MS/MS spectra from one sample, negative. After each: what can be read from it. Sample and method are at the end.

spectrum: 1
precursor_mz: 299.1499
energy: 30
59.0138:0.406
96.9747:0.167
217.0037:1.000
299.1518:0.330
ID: Tentative composition C15H23O6-. This ion alone may not settle the call. The spectrum may be mixed. Eluted at 2.0 min.

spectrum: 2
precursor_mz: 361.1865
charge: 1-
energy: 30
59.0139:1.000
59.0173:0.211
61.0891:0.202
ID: Tentative composition C17H29O8-. May be an in-source fragment. (p = 0.87) The spectrum may be mixed. Eluted at 2.0 min.
Peaks:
m/z 59.0139 C2H3O2-

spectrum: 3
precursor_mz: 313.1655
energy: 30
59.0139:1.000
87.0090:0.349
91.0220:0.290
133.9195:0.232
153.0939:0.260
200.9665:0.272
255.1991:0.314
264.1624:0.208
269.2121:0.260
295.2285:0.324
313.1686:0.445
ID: Tentative composition C16H25O6-. A better scan would help confirm this. The spectrum may be mixed. Eluted at 2.0 min.

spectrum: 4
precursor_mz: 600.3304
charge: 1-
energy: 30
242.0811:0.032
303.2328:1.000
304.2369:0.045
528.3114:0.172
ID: Probably LPC 20:5, C28H48NO7P, as [M+CH3COO]-. A better scan would help confirm this. (p = 0.85). Eluted at 2.0 min.
Peaks:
m/z 303.2328 C20H31O2-

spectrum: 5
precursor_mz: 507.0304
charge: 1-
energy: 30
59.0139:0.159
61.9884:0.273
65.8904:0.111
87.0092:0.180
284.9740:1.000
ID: No confident match or formula. The spectrum may be mixed. Eluted at 2.0 min.

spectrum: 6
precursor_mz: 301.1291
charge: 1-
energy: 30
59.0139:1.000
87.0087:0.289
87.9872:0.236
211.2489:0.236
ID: Tentative composition C14H21O7-. (p = 0.89) The spectrum may be mixed. Eluted at 2.0 min.
Peaks:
m/z 59.0139 C2H3O2-
m/z 87.0087 C3H3O3-

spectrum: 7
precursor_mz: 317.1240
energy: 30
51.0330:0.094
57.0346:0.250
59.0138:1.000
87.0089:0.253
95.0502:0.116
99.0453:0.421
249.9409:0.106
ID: Tentative composition C14H21O8-. (p = 0.57) The spectrum may be mixed. Eluted at 2.0 min.
Peaks:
m/z 57.0346 C3H5O-
m/z 59.0138 C2H3O2-
m/z 87.0089 C3H3O3-
m/z 95.0502 C6H7O-
m/z 99.0453 C5H7O2-

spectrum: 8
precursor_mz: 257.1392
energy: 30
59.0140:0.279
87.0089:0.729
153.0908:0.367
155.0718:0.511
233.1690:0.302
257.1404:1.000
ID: Tentative composition C13H21O5-. (p = 0.80) The spectrum may be mixed. Eluted at 2.0 min.
Peaks:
m/z 59.0140 C2H3O2-
m/z 87.0089 C3H3O3-
m/z 155.0718 C8H11O3-
m/z 257.1404 C13H21O5- (precursor)

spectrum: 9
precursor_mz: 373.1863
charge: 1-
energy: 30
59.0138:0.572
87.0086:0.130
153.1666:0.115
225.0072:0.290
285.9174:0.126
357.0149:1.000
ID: Ion formula C18H29O8-; adduct and structure open. A better scan would help confirm this. Much of the strong signal is not assigned to this ion. The spectrum may be mixed. Eluted at 2.0 min.

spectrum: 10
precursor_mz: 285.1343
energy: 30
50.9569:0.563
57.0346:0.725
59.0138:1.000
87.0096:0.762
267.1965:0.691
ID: Tentative composition C14H21O6-. A better scan would help confirm this. (p = 0.89) The spectrum may be mixed. Eluted at 2.0 min.
Peaks:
m/z 57.0346 C3H5O-
m/z 59.0138 C2H3O2-
m/z 87.0096 C3H3O3-

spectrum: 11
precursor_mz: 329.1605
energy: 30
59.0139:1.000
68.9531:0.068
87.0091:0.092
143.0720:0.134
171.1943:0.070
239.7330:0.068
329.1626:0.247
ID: Tentative composition C16H25O7-. A better scan would help confirm this. (p = 0.87) The spectrum may be mixed. Eluted at 2.0 min.
Peaks:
m/z 59.0139 C2H3O2-
m/z 87.0091 C3H3O3-
m/z 143.0720 C7H11O3-
m/z 329.1626 C16H25O7- (precursor)

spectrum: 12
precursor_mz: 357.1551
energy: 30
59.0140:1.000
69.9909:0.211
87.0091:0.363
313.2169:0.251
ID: Ion formula C17H25O8-; adduct and structure open. A better scan would help confirm this. (p = 0.91) The spectrum may be mixed. Eluted at 2.0 min.
Peaks:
m/z 59.0140 C2H3O2-
m/z 87.0091 C3H3O3-

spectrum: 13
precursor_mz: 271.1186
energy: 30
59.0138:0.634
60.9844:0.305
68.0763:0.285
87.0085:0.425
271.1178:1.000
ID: Tentative composition C13H19O6-. (p = 0.64) The spectrum may be mixed. Eluted at 2.0 min.
Peaks:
m/z 59.0138 C2H3O2-
m/z 87.0085 C3H3O3-
m/z 271.1178 C13H19O6- (precursor)

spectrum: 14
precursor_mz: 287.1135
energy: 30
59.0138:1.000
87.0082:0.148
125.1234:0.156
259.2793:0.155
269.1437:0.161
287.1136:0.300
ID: Tentative composition C13H19O7-. (p = 0.85). Eluted at 2.0 min.
Peaks:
m/z 59.0138 C2H3O2-
m/z 87.0082 C3H3O3-
m/z 287.1136 C13H19O7- (precursor)

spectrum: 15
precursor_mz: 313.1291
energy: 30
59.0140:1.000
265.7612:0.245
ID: Tentative composition C15H21O7-. A better scan would help confirm this. (p = 0.83) The spectrum may be mixed. Eluted at 2.0 min.
Peaks:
m/z 59.0140 C2H3O2-

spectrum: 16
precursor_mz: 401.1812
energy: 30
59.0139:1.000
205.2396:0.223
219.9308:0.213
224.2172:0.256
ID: Tentative composition C19H29O9-. (p = 0.64) The spectrum may be mixed. Eluted at 2.0 min.
Peaks:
m/z 59.0139 C2H3O2-

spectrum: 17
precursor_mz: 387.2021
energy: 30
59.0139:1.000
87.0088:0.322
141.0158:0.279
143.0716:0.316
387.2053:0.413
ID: Tentative composition C19H31O8-. (p = 0.57) The spectrum may be mixed. Eluted at 2.0 min.
Peaks:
m/z 59.0139 C2H3O2-
m/z 87.0088 C3H3O3-
m/z 143.0716 C7H11O3-
m/z 387.2053 C19H31O8- (precursor)

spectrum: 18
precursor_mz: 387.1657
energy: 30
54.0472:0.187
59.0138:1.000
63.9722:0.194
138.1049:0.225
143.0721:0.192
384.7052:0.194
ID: Tentative composition C18H27O9-. A better scan would help confirm this. (p = 0.89) The spectrum may be mixed. Eluted at 2.0 min.
Peaks:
m/z 59.0138 C2H3O2-
m/z 143.0721 C7H11O3-

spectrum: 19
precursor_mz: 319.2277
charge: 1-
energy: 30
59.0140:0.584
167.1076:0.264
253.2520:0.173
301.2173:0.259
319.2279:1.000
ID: C20H31O3-; most likely C20H32O3 as [M-H]-. No structure assigned. (p = 0.99). Eluted at 2.0 min.
Peaks:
m/z 59.0140 C2H3O2-
m/z 167.1076 C10H15O2-
m/z 301.2173 C20H29O2- (loss of H2O)
m/z 319.2279 C20H31O3- (precursor)

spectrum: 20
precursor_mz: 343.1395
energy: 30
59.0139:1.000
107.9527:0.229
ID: Ion formula C16H23O8-; adduct and structure open. A better scan would help confirm this. (p = 0.95) The spectrum may be mixed. Eluted at 2.0 min.
Peaks:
m/z 59.0139 C2H3O2-

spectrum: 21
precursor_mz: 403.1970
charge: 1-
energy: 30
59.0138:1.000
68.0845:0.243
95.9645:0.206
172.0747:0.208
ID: Tentative composition C19H31O9-. May be an in-source fragment. (p = 0.64). Eluted at 2.0 min.
Peaks:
m/z 59.0138 C2H3O2-

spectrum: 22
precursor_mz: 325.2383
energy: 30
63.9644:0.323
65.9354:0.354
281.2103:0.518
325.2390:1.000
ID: Tentative composition C19H33O4-. A better scan would help confirm this. The spectrum may be mixed. Eluted at 2.0 min.

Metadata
Sample origin: Caenorhabditis elegans
Acquired on: Thermo Orbitrap ID-X Tribrid
This injection: material: whole worms (day 1 adults); genotype: wild type; method: negative mode lipidomics, C18; time: day 1 adult; medium: NGM plates with OP50, 51 mM NaCl; chromatography: Reversed phase; Thermo Accucore Vanquish C18+ UHPLC (100 x 2.1mm, 1.5um)
Study: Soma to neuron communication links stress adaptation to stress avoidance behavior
